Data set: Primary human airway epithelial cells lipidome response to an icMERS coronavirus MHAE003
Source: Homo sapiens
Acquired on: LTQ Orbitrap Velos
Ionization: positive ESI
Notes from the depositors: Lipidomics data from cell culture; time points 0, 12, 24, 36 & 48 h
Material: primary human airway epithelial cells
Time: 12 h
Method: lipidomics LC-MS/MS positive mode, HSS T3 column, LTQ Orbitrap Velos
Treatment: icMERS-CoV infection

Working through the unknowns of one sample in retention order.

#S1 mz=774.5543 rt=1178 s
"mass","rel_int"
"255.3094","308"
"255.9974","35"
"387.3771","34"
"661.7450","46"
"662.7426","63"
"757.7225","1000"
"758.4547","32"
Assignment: Composition C38H80NO14+; not identified further. This scan alone may not settle the call. Some main peaks are unassigned, so the spectrum may be mixed.

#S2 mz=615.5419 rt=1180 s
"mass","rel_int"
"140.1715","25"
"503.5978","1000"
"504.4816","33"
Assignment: Reads as inorganic or metal-containing ion. Estimated probability 0.65.

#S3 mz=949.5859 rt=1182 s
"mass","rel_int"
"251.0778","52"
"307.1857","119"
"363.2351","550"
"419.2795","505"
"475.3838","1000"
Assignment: Tentative composition C56H87O8P2+. This scan alone may not settle the call. Estimated probability 0.74.
Possible structures for C28H43O4P [2M+H]+ (probability): bis(2,4-ditert-butylphenyl) hydrogen phosphate, CC(C)(C)c1ccc(OP(=O)(O)Oc2ccc(C(C)(C)C)cc2C(C)(C)C)c(C(C)(C)C)c1: 0.29 | bis(2,6-ditert-butylphenyl) hydrogen phosphate, CC(C)(C)c1cccc(C(C)(C)C)c1OP(=O)(O)Oc1c(C(C)(C)C)cccc1C(C)(C)C: 0.03 | other: 0.68
Assigned peaks: m/z 419.2795 C25H39O5+
